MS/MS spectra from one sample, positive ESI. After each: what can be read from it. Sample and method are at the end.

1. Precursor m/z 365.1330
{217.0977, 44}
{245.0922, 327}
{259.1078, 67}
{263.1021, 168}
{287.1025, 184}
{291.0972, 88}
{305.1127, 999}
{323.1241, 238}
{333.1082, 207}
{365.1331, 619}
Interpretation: Likely formula C17H20N2O7 ([M+H]+, ion C17H21N2O7+). Retention 2.4 min.
Peak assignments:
  m/z 217.0977 C12H13N2O2+
  m/z 245.0922 C13H13N2O3+
  m/z 259.1078 C14H15N2O3+
  m/z 263.1021 C13H15N2O4+
  m/z 287.1025 C15H15N2O4+ (C2H6O3 lost)
  m/z 291.0972 C14H15N2O5+ (C3H6O2 lost)
  m/z 305.1127 C15H17N2O5+ (C2H4O2 lost)
  m/z 323.1241 C15H19N2O6+ (C2H2O lost)
  m/z 333.1082 C16H17N2O6+ (CH4O lost)
  m/z 365.1331 C17H21N2O7+ precursor

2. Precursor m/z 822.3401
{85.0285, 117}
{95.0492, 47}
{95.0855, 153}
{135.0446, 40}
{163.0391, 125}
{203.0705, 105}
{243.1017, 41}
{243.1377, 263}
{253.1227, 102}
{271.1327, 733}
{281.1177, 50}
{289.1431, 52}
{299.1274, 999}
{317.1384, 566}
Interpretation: Low-mass fragments fit 95.0855 C7H11+, 85.0285 C4H5O2+. No formula scored well. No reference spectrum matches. Retention 2.4 min.

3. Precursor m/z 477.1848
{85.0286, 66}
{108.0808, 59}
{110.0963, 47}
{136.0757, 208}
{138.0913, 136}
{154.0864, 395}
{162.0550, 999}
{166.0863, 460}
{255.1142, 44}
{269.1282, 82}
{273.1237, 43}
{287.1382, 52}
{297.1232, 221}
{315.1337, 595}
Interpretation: Low-mass fragments fit 154.0864 C8H12NO2+, 138.0913 C8H12NO+, 136.0757 C8H10NO+, 108.0808 C7H10N+, 85.0286 C4H5O2+. Formula candidates: C27H29N2O4S+ (95% of fragment height). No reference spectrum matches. Retention 2.3 min.

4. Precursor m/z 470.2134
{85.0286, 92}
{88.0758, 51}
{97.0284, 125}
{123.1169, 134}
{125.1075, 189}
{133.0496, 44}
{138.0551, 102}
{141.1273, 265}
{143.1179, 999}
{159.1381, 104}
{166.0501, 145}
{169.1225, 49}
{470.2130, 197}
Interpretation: Formula candidates: C21H32N3O9+ (92% of fragment height). Assuming C21H32N3O9+: assigned ions: 169.1225 C10H17O2+, 166.0501 C8H8NO3+, 159.1381 C9H19O2+, 143.1179 C7H15N2O+, 141.1273 C9H17O+, 138.0551 C7H8NO2+, 133.0496 C5H9O4+, 125.1075 C7H13N2+, 123.1169 C9H15+, 97.0284 C5H5O2+, 88.0758 C4H10NO+, 85.0286 C4H5O2+. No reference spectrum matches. Retention 2.4 min.

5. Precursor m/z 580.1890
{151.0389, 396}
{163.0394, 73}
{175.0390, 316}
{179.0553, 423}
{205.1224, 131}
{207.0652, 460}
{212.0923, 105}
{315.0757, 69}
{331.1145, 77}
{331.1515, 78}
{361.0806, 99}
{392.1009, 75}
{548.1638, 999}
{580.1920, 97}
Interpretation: Ion formula probably C23H34NO16+. Retention 2.5 min.
Peak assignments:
  m/z 151.0389 C8H7O3+
  m/z 163.0394 C9H7O3+
  m/z 175.0390 C10H7O3+
  m/z 179.0553 C6H11O6+
  m/z 205.1224 C13H17O2+
  m/z 207.0652 C11H11O4+
  m/z 212.0923 C10H14NO4+
  m/z 580.1920 C23H34NO16+ precursor

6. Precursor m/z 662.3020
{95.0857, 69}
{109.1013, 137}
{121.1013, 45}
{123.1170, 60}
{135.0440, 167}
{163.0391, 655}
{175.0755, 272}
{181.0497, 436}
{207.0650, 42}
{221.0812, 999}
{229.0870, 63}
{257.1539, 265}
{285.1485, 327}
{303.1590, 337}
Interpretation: Formula candidates: C30H48NO15+ (100% of fragment height). If right, neutral C30H44O15, [M+NH4]+. Assuming C30H48NO15+: fragments: 303.1590 C18H23O4+, 285.1485 C18H21O3+, 257.1539 C17H21O2+, 229.0870 C14H13O3+, 221.0812 C12H13O4+, 207.0650 C11H11O4+, 181.0497 C9H9O4+, 175.0755 C11H11O2+, 163.0391 C9H7O3+, 135.0440 C8H7O2+, 123.1170 C9H15+, 121.1013 C9H13+, 109.1013 C8H13+, 95.0857 C7H11+. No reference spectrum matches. Retention 2.5 min.

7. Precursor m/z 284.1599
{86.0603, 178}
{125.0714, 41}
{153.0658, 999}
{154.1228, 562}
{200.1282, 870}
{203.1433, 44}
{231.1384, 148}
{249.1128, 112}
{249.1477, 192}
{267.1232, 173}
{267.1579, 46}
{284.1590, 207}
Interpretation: Formula candidates: C13H22N3O4+ (71% of fragment height). If right, neutral C13H21N3O4, [M+H]+. Assuming C13H22N3O4+: fragments: 200.1282 C10H18NO3+, 154.1228 C9H16NO+, 153.0658 C7H9N2O2+, 125.0714 C6H9N2O+, 86.0603 C4H8NO+. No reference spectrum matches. Retention 2.4 min.

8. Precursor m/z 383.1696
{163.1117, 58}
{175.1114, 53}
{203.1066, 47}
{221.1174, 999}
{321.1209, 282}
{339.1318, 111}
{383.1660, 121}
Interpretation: Likely formula C19H26O8 ([M+H]+, ion C19H27O8+). Retention 2.4 min.
Peak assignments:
  m/z 163.1117 C11H15O+
  m/z 175.1114 C12H15O+
  m/z 203.1066 C13H15O2+
  m/z 221.1174 C13H17O3+
  m/z 383.1660 C19H27O8+ precursor

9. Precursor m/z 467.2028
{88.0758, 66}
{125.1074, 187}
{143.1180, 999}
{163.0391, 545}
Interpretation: Ion formula probably C22H31N2O9+. Retention 2.4 min.
Peak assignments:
  m/z 88.0758 C4H10NO+
  m/z 125.1074 C7H13N2+
  m/z 143.1180 C7H15N2O+
  m/z 163.0391 C9H7O3+

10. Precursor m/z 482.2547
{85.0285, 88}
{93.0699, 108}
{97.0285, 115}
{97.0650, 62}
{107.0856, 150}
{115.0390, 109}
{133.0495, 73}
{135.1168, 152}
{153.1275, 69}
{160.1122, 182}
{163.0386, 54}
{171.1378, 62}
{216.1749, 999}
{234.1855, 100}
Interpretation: Ion formula probably C28H36NO6+. Retention 2.3 min.
Peak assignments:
  m/z 85.0285 C4H5O2+
  m/z 93.0699 C7H9+
  m/z 97.0285 C5H5O2+
  m/z 97.0650 C6H9O+
  m/z 107.0856 C8H11+
  m/z 115.0390 C5H7O3+
  m/z 133.0495 C5H9O4+
  m/z 135.1168 C10H15+
  m/z 153.1275 C10H17O+
  m/z 160.1122 C11H14N+
  m/z 163.0386 C9H7O3+
  m/z 171.1378 C10H19O2+
  m/z 216.1749 C15H22N+
  m/z 234.1855 C15H24NO+

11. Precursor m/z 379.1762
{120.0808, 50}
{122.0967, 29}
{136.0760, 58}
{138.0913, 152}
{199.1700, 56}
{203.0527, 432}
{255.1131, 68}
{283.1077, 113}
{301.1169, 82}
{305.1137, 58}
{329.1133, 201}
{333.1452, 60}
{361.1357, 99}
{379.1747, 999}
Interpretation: Low-mass fragments fit 138.0913 C8H12NO+, 136.0760 C8H10NO+, 122.0967 C8H12N+, 120.0808 C8H10N+. No formula scored well. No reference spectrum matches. Retention 2.4 min.

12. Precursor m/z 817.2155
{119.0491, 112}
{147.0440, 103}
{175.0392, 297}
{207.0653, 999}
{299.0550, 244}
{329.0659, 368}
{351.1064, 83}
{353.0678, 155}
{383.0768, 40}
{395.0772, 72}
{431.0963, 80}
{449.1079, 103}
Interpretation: [M+H]+ of C38H40O20; a weak lead is 7-O-(6-sinapoylglucosyl)isoorientin, COc1cc(C=CC(=O)OCC2OC(Oc3cc4oc(-c5ccc(O)c(O)c5)cc(=O)c4c(O)c3C3OC(CO)C(O)C(O)C3O)C(O)C(O)C2O)cc(OC)c1O or something close to it. Retention 2.4 min.
Ranked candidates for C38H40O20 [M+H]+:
  7-O-(6-sinapoylglucosyl)isoorientin, COc1cc(C=CC(=O)OCC2OC(Oc3cc4oc(-c5ccc(O)c(O)c5)cc(=O)c4c(O)c3C3OC(CO)C(O)C(O)C3O)C(O)C(O)C2O)cc(OC)c1O: 0.27
  something else: 0.73
Peak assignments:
  m/z 119.0491 C8H7O+
  m/z 147.0440 C9H7O2+
  m/z 175.0392 C10H7O3+
  m/z 207.0653 C11H11O4+
  m/z 299.0550 C16H11O6+
  m/z 329.0659 C17H13O7+
  m/z 351.1064 C17H19O8+
  m/z 383.0768 C20H15O8+
  m/z 395.0772 C21H15O8+
  m/z 431.0963 C21H19O10+
  m/z 449.1079 C21H21O11+

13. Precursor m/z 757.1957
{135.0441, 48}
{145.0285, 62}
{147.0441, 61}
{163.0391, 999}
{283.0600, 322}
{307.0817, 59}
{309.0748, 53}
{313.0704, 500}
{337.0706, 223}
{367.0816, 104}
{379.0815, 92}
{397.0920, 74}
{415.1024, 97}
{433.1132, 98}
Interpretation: [M+H]+ of C36H36O18; a weak lead is O=C(C=Cc1ccc(O)c(O)c1)OCC1OC(OC2C(c3c(O)cc4oc(-c5ccc(O)cc5)cc(=O)c4c3O)OC(CO)C(O)C2O)C(O)C(O)C1O or something close to it. Retention 2.5 min.
Ranked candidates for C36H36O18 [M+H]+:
  O=C(C=Cc1ccc(O)c(O)c1)OCC1OC(OC2C(c3c(O)cc4oc(-c5ccc(O)cc5)cc(=O)c4c3O)OC(CO)C(O)C2O)C(O)C(O)C1O: 0.23
  Isovitexin 7-O-(6'''-caffeoyl)-glucopyranoside, O=C(C=Cc1ccc(O)c(O)c1)OCC1OC(Oc2cc3oc(-c4ccc(O)cc4)cc(=O)c3c(O)c2C2OC(CO)C(O)C(O)C2O)C(O)C(O)C1O: 0.08
  something else: 0.69
Peak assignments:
  m/z 135.0441 C8H7O2+
  m/z 145.0285 C9H5O2+
  m/z 147.0441 C9H7O2+
  m/z 163.0391 C9H7O3+
  m/z 283.0600 C16H11O5+
  m/z 307.0817 C15H15O7+
  m/z 309.0748 C18H13O5+
  m/z 313.0704 C17H13O6+
  m/z 337.0706 C19H13O6+
  m/z 367.0816 C20H15O7+
  m/z 379.0815 C21H15O7+
  m/z 397.0920 C21H17O8+
  m/z 415.1024 C21H19O9+
  m/z 433.1132 C21H21O10+

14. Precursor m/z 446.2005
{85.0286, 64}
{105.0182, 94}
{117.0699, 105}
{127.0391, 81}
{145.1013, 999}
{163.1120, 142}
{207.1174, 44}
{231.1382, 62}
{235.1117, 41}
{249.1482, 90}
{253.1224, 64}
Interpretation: Ion formula probably C20H32NO10+. Retention 2.5 min.
Peak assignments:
  m/z 85.0286 C4H5O2+
  m/z 105.0182 C3H5O4+
  m/z 117.0699 C9H9+
  m/z 127.0391 C6H7O3+
  m/z 145.1013 C11H13+
  m/z 163.1120 C11H15O+
  m/z 207.1174 C16H15+
  m/z 231.1382 C15H19O2+
  m/z 235.1117 C17H15O+
  m/z 249.1482 C15H21O3+
  m/z 253.1224 C17H17O2+

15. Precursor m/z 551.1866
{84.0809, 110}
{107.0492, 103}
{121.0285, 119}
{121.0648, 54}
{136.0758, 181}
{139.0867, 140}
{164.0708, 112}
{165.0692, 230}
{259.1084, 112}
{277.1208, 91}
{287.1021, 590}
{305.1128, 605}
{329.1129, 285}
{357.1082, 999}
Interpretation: Likely formula C25H30N2O12 ([M+H]+, ion C25H31N2O12+). Retention 2.4 min.
Peak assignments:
  m/z 84.0809 C5H10N+
  m/z 107.0492 C7H7O+
  m/z 121.0285 C7H5O2+
  m/z 121.0648 C8H9O+
  m/z 136.0758 C8H10NO+
  m/z 139.0867 C7H11N2O+
  m/z 164.0708 C9H10NO2+
  m/z 165.0692 C13H9+
  m/z 259.1084 C14H15N2O3+
  m/z 287.1021 C15H15N2O4+
  m/z 305.1128 C15H17N2O5+
  m/z 329.1129 C17H17N2O5+
  m/z 357.1082 C18H17N2O6+

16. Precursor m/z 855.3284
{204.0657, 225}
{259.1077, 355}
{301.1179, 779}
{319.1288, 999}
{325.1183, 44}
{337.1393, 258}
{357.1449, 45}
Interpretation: Ion formula probably C41H51N4O16+. Retention 2.4 min.
Peak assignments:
  m/z 204.0657 C11H10NO3+
  m/z 259.1077 C14H15N2O3+
  m/z 301.1179 C16H17N2O4+
  m/z 319.1288 C16H19N2O5+
  m/z 325.1183 C18H17N2O4+
  m/z 337.1393 C16H21N2O6+
  m/z 357.1449 C19H21N2O5+

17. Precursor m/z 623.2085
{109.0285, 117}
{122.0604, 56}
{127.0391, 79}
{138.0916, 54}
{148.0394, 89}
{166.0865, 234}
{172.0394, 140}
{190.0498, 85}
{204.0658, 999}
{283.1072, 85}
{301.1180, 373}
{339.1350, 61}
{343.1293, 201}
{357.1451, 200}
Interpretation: Formula candidates: C28H35N2O14+ (100% of fragment height). Assuming C28H35N2O14+: main product ions: 357.1451 C19H21N2O5+, 343.1293 C18H19N2O5+, 339.1350 C19H19N2O4+, 301.1180 C16H17N2O4+, 283.1072 C16H15N2O3+, 204.0658 C11H10NO3+, 190.0498 C10H8NO3+, 172.0394 C10H6NO2+, 166.0865 C9H12NO2+, 148.0394 C8H6NO2+, 138.0916 C8H12NO+, 127.0391 C6H7O3+, 122.0604 C7H8NO+, 109.0285 C6H5O2+. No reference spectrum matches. Retention 2.5 min.

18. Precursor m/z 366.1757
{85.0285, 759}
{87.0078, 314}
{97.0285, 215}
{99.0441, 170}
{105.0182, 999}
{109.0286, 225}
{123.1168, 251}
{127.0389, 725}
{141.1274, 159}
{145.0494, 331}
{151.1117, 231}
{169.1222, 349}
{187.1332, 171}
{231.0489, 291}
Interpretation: [M+NH4]+ of C15H24O9; a weak lead is CCC=CCCOC1OC(COC(=O)CC(=O)O)C(O)C(O)C1O or something close to it. Retention 2.4 min.
Ranked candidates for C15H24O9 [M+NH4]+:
  CCC=CCCOC1OC(COC(=O)CC(=O)O)C(O)C(O)C1O: 0.43
  something else: 0.57
Peak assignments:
  m/z 85.0285 C4H5O2+
  m/z 87.0078 C3H3O3+
  m/z 97.0285 C5H5O2+
  m/z 99.0441 C5H7O2+
  m/z 105.0182 C3H5O4+
  m/z 109.0286 C6H5O2+
  m/z 123.1168 C9H15+
  m/z 127.0389 C6H7O3+
  m/z 141.1274 C9H17O+
  m/z 145.0494 C6H9O4+
  m/z 151.1117 C10H15O+
  m/z 169.1222 C10H17O2+
  m/z 187.1332 C10H19O3+

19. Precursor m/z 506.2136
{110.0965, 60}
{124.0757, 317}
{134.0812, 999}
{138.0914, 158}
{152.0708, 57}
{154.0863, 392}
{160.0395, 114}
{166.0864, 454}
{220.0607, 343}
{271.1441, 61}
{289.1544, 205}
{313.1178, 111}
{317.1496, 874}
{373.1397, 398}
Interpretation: Low-mass fragments fit 154.0863 C8H12NO2+, 152.0708 C8H10NO2+, 138.0914 C8H12NO+, 134.0812 C5H12NO3+, 124.0757 C7H10NO+, 110.0965 C7H12N+. Formula candidates: C24H32N3O9+ (100% of fragment height). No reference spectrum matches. Retention 2.3 min.

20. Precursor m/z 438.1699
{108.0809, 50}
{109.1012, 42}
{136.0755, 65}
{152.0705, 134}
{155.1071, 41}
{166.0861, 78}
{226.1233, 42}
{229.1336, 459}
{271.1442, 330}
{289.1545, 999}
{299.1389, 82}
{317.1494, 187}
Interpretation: Formula candidates: C20H28N3O6S+ (95% of fragment height). If right, neutral C20H27N3O6S, [M+H]+. Assuming C20H28N3O6S+: fragment formulas: 317.1494 C17H21N2O4+, 299.1389 C17H19N2O3+, 289.1545 C16H21N2O3+, 271.1442 C16H19N2O2+, 229.1336 C14H17N2O+, 226.1233 C15H16NO+, 166.0861 C9H12NO2+, 155.1071 C9H15O2+, 152.0705 C8H10NO2+, 136.0755 C8H10NO+, 109.1012 C8H13+, 108.0809 C7H10N+. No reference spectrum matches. Retention 2.4 min.

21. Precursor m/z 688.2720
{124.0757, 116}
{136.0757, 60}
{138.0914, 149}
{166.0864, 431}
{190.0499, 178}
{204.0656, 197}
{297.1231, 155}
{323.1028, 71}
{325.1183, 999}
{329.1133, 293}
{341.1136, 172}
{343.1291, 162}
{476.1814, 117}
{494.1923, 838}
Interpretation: Likely formula C33H41N3O13 ([M+H]+, ion C33H42N3O13+). Retention 2.5 min.
Peak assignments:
  m/z 124.0757 C7H10NO+
  m/z 136.0757 C8H10NO+
  m/z 138.0914 C8H12NO+
  m/z 166.0864 C9H12NO2+
  m/z 190.0499 C10H8NO3+
  m/z 204.0656 C11H10NO3+
  m/z 297.1231 C17H17N2O3+
  m/z 323.1028 C18H15N2O4+
  m/z 325.1183 C18H17N2O4+
  m/z 329.1133 C17H17N2O5+
  m/z 341.1136 C18H17N2O5+
  m/z 343.1291 C18H19N2O5+
  m/z 476.1814 C26H26N3O6+
  m/z 494.1923 C26H28N3O7+

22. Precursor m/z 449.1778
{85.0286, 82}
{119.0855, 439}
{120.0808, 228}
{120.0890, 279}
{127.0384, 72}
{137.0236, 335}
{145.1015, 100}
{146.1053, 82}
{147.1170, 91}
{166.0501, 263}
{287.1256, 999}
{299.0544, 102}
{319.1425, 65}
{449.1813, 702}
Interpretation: Mass differences fit C6H10O5 to 287.1256. Low-mass fragments fit 147.1170 C11H15+, 145.1015 C11H13+, 120.0808 C8H10N+, 119.0855 C9H11+, 85.0286 C4H5O2+. No formula scored well. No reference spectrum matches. Retention 2.5 min.

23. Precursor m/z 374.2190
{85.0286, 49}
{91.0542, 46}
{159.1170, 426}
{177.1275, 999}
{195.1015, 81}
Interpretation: Ion formula probably C18H32NO7+. Retention 2.4 min.
Peak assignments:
  m/z 85.0286 C4H5O2+
  m/z 91.0542 C7H7+
  m/z 159.1170 C12H15+
  m/z 177.1275 C12H17O+
  m/z 195.1015 C11H15O3+

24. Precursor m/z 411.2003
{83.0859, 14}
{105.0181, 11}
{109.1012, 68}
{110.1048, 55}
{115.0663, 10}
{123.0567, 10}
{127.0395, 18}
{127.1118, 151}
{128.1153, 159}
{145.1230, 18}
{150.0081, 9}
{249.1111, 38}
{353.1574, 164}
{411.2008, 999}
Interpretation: Ion formula probably C19H32NaO8+. This scan alone may not settle the call. Retention 2.4 min.
Peak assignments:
  m/z 83.0859 C6H11+
  m/z 105.0181 C3H5O4+
  m/z 109.1012 C8H13+
  m/z 127.0395 C6H7O3+
  m/z 127.1118 C8H15O+
  m/z 145.1230 C8H17O2+
  m/z 353.1574 C16H26NaO7+ (C3H6O lost)
  m/z 411.2008 C19H32NaO8+ precursor

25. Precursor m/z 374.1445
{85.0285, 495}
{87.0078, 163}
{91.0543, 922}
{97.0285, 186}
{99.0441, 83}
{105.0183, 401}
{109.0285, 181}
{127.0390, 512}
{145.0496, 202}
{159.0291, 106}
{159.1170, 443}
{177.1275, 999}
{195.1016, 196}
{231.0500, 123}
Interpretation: [M+NH4]+ of C16H20O9; a weak lead is O=C(O)CC(=O)OCC1OC(OCc2ccccc2)C(O)C(O)C1O or something close to it. Retention 2.3 min.
Ranked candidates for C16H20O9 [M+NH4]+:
  O=C(O)CC(=O)OCC1OC(OCc2ccccc2)C(O)C(O)C1O: 0.64
  something else: 0.36
Peak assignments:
  m/z 85.0285 C4H5O2+
  m/z 87.0078 C3H3O3+
  m/z 91.0543 C7H7+
  m/z 97.0285 C5H5O2+
  m/z 99.0441 C5H7O2+
  m/z 105.0183 C3H5O4+
  m/z 109.0285 C6H5O2+
  m/z 127.0390 C6H7O3+
  m/z 145.0496 C6H9O4+
  m/z 159.0291 C6H7O5+
  m/z 159.1170 C12H15+
  m/z 177.1275 C12H17O+
  m/z 195.1016 C11H15O3+
  m/z 231.0500 C9H11O7+

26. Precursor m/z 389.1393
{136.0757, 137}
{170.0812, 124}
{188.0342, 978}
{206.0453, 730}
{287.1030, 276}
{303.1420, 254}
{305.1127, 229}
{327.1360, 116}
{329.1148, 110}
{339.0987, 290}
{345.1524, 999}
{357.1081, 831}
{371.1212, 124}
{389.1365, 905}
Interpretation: Low-mass fragments fit 170.0812 C8H12NO3+, 136.0757 C8H10NO+. No formula scored well. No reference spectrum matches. Retention 2.5 min.

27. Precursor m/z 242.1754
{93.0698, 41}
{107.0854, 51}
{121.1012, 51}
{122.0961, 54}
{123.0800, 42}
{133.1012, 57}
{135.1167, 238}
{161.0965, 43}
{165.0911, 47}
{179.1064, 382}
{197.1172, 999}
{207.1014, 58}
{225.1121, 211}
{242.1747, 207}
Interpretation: Likely formula C13H20O3 ([M+NH4]+, ion C13H24NO3+). Retention 2.5 min.
Peak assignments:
  m/z 93.0698 C7H9+
  m/z 107.0854 C8H11+
  m/z 121.1012 C9H13+
  m/z 123.0800 C8H11O+
  m/z 133.1012 C10H13+
  m/z 135.1167 C10H15+
  m/z 161.0965 C11H13O+ (C2H11NO2 lost)
  m/z 165.0911 C10H13O2+ (C3H11NO lost)
  m/z 179.1064 C11H15O2+ (C2H9NO lost)
  m/z 197.1172 C11H17O3+ (C2H7N lost)
  m/z 242.1747 C13H24NO3+ precursor

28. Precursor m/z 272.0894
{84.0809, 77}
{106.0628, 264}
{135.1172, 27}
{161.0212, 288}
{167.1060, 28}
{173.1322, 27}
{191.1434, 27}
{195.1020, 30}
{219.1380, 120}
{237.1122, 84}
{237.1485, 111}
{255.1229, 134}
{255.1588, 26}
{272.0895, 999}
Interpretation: Ion formula probably C13H15NNaO4+. Retention 2.6 min.
Peak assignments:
  m/z 84.0809 C5H10N+
  m/z 106.0628 C5H9NNa+
  m/z 135.1172 C10H15+
  m/z 161.0212 C7H6NaO3+
  m/z 167.1060 C10H15O2+
  m/z 195.1020 C11H15O3+ (C2NNaO lost)
  m/z 272.0895 C13H15NNaO4+ precursor

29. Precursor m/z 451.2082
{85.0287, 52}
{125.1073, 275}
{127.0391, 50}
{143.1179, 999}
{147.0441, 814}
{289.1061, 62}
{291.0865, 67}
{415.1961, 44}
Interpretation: Low-mass fragments fit 143.1179 C7H15N2O+, 125.1073 C7H13N2+, 85.0287 C4H5O2+. Formula candidates: C22H31N2O8+ (77% of fragment height). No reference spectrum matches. Retention 2.4 min.

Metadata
Species: Cucumis melo
MS platform: Q Exactive
This injection: treatment: Pseudomonas 1606 and 3610 together; material: leaf 6
Dataset: bacterized plants
